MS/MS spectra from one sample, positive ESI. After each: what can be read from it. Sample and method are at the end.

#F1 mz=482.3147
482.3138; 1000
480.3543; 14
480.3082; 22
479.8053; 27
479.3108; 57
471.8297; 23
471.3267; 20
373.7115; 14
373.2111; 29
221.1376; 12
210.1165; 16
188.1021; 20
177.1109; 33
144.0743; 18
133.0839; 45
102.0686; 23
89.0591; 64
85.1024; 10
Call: Fragments with one fitting formula: 89.0591 C4H9O2+. Eluted at 6.9 min.

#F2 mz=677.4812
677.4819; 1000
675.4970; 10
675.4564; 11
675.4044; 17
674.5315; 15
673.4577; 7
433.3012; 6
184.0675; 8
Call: Best ion formula, uncertain: C34H70NaO11+. Another ion of the same compound would help confirm this. Eluted at 6.9 min.

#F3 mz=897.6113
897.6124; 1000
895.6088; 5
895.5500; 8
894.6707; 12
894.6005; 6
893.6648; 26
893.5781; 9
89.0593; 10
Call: Best ion formula, uncertain: C44H90NaO16+. Another ion of the same compound would help confirm this. Eluted at 6.9 min.

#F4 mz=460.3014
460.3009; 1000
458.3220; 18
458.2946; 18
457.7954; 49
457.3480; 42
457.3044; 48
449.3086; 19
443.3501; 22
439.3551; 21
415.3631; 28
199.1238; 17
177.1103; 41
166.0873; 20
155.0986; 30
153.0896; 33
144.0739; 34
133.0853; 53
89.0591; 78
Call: Fragments with one fitting formula: 89.0591 C4H9O2+. Eluted at 6.9 min.

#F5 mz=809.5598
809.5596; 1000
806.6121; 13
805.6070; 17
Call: Best ion formula, uncertain: C40H82NaO14+. Another ion of the same compound would help confirm this. Eluted at 7.0 min.

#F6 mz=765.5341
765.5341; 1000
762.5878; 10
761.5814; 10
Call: Best ion formula, uncertain: C38H78NaO13+. Another ion of the same compound would help confirm this. Eluted at 7.0 min.

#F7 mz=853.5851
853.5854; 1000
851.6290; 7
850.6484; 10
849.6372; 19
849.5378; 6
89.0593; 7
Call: Best ion formula, uncertain: C42H86NaO15+. Another ion of the same compound would help confirm this. Eluted at 7.0 min.

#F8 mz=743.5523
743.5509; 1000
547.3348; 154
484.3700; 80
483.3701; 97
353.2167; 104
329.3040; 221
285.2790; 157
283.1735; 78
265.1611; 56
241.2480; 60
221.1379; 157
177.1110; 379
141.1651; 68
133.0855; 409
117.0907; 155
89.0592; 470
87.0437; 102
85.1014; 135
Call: C38H79O13+; most likely C38H78O13 as [M+H]+. No structure assigned. Class: Organooxygen compounds. Eluted at 7.0 min.
Chance of each structure for C38H78O13 [M+H]+: 0.46 CCCCCCCCCCCCCCOCCOCCOCCOCCOCCOCCOCCOCCOCCOCCOCCOCCO | 0.54 other

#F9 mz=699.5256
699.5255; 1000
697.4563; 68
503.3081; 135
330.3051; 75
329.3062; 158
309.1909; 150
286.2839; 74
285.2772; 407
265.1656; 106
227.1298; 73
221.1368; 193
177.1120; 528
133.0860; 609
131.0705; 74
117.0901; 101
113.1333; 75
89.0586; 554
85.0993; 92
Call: C36H75O12+; most likely C36H74O12 as [M+H]+. No structure assigned. A better scan would help confirm this. Eluted at 7.0 min.
Chance of each structure for C36H74O12 [M+H]+: 0.10 CCCCCCCCCCCCCCOCCOCCOCCOCCOCCOCCOCCOCCOCCOCCOCCO | 0.03 CCCCCCCCCCCCOCCCCOCCOCCOCCOCCOCCOCCOCCOCCOCCOCCO | 0.87 other

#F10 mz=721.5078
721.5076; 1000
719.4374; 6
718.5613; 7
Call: Ion formula C36H74NaO12+; adduct and structure open. Another ion of the same compound would help confirm this. Eluted at 7.0 min.

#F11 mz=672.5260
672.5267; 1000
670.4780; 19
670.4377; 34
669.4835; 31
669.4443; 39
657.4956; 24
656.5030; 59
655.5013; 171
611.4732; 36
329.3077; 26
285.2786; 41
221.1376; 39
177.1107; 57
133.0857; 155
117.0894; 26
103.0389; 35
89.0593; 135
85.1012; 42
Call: C34H74NO11+; most likely C34H70O11 as [M+NH4]+. No structure assigned. Class: Organooxygen compounds. Eluted at 7.0 min.
Chance of each structure for C34H70O11 [M+NH4]+: 0.49 CCCCCCCCCCCCCCOCCOCCOCCOCCOCCOCCOCCOCCOCCOCCO | 0.51 other

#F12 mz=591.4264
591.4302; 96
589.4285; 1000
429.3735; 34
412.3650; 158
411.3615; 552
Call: C35H59O7+; most likely C35H58O7 as [M+H]+. No structure assigned. Some main peaks are unassigned, so the spectrum may be mixed. Eluted at 7.0 min.

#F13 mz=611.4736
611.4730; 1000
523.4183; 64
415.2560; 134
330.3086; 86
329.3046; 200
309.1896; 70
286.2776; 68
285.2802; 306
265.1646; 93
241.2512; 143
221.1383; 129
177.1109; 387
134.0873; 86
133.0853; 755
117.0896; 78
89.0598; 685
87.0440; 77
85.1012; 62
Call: [M+H]+ of C32H66O10; probably CCCCCCCCCCCCCCOCCOCCOCCOCCOCCOCCOCCOCCOCCO or a near isomer. Class: Organooxygen compounds. Eluted at 7.0 min.
Chance of each structure for C32H66O10 [M+H]+: 0.71 CCCCCCCCCCCCCCOCCOCCOCCOCCOCCOCCOCCOCCOCCO | 0.29 other

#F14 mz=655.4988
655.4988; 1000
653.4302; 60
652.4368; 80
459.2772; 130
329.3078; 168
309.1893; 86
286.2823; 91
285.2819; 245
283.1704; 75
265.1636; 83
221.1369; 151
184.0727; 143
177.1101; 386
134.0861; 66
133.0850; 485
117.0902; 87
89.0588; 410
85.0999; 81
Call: Best ion formula, uncertain: C34H71O11+. Class: Organooxygen compounds. A better scan would help confirm this. Eluted at 7.0 min.
Chance of each structure for C34H70O11 [M+H]+: 0.27 CCCCCCCCCCCCCCOCCOCCOCCOCCOCCOCCOCCOCCOCCOCCO | 0.73 other

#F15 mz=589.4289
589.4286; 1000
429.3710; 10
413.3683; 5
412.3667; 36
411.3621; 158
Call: Best ion formula, uncertain: C30H62NaO9+. Another ion of the same compound would help confirm this. Eluted at 7.1 min.

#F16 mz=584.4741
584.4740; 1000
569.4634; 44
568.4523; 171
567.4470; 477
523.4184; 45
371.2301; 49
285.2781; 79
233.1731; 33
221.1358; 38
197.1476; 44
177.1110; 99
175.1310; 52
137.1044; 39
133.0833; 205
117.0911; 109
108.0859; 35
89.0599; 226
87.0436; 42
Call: Tentatively CCCCCCCCCCCCCCOCCOCCOCCOCCOCCOCCOCCOCCO or a related isomer (C30H62O9, [M+NH4]+). A better scan would help confirm this. Eluted at 7.1 min.
Chance of each structure for C30H62O9 [M+NH4]+: 0.62 CCCCCCCCCCCCCCOCCOCCOCCOCCOCCOCCOCCOCCO | 0.38 other

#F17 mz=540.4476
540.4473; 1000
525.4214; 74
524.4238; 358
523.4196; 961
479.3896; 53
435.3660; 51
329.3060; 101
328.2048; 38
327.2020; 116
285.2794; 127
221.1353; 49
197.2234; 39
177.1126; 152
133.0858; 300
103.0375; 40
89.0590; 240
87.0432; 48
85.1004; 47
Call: Best ion formula, uncertain: C28H62NO8+. A better scan would help confirm this. Eluted at 7.1 min.
Chance of each structure for C28H58O8 [M+NH4]+: 0.24 CCCCCCCCCCCCCCOCCOCCOCCOCCOCCOCCOCCO | 0.76 other

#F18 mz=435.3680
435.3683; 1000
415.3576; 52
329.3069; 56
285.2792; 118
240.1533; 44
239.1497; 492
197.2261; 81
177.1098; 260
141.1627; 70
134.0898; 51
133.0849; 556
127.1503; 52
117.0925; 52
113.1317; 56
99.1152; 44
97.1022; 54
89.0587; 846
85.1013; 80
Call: C24H51O6+; most likely C24H50O6 as [M+H]+. No structure assigned. A better scan would help confirm this. Eluted at 7.1 min.
Chance of each structure for C24H50O6 [M+H]+: 0.31 CCCCCCCCCCCCCCOCCOCCOCCOCCOCCO | 0.14 CCCCCCCCOCCOCCOCCOCCOCCOCCCCCC | 0.55 other

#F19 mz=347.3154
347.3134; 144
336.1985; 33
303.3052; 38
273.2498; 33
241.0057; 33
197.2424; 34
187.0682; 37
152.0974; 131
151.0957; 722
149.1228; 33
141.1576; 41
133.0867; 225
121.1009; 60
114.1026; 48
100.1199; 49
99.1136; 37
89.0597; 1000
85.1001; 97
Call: C20H43O4+; most likely C20H42O4 as [M+H]+. No structure assigned. A better scan would help confirm this. Eluted at 7.2 min.
Chance of each structure for C20H42O4 [M+H]+: 0.34 2-[2-(2-tetradecoxyethoxy)ethoxy]ethanol, CCCCCCCCCCCCCCOCCOCCOCCO | 0.03 2-[2-(2-tetradecan-5-yloxyethoxy)ethoxy]ethanol, CCCCCCCCCC(CCCC)OCCOCCOCCO | 0.63 other

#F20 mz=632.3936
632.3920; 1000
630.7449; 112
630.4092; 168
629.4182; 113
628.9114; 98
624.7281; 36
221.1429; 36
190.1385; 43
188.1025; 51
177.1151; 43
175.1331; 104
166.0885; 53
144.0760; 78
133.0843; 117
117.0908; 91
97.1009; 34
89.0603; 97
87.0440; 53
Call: Fragments with one fitting formula: 144.0760 C5H10N3O2+, 117.0908 C6H13O2+, 97.1009 C7H13+, 89.0603 C4H9O2+, 87.0440 C4H7O2+. Eluted at 7.2 min.

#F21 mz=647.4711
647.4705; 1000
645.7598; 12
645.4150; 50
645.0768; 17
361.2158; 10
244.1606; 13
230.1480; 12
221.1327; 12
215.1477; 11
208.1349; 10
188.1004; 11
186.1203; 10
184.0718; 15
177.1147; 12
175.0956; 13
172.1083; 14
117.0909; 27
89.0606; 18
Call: Fragments with one fitting formula: 117.0909 C6H13O2+. Eluted at 7.2 min.

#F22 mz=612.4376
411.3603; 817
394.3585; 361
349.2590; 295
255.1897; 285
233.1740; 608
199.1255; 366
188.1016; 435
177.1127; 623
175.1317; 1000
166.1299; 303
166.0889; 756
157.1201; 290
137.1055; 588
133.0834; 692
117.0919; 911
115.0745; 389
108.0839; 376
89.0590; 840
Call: Fragments with one fitting formula: 89.0590 C4H9O2+. Eluted at 7.2 min.

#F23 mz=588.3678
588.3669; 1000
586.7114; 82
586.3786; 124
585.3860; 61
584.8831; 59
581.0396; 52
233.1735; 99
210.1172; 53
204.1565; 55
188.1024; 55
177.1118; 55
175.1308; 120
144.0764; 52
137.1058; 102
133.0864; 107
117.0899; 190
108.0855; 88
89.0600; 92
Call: Fragments with one fitting formula: 144.0764 C5H10N3O2+, 133.0864 C6H13O3+, 89.0600 C4H9O2+. Eluted at 7.2 min.

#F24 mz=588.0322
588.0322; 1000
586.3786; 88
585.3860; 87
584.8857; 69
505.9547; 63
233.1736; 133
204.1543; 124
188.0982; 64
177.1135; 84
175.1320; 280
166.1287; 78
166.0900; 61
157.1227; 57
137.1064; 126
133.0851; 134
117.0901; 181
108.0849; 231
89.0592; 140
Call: Fragments with one fitting formula: 157.1227 C9H17O2+, 137.1064 C8H13N2+, 89.0592 C4H9O2+. Eluted at 7.2 min.

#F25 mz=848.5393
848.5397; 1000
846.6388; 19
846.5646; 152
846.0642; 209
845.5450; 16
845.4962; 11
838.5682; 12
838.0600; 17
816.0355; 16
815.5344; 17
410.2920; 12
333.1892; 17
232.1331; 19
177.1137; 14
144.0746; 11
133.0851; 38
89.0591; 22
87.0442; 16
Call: Fragments with one fitting formula: 89.0591 C4H9O2+, 87.0442 C4H7O2+. Eluted at 7.3 min.
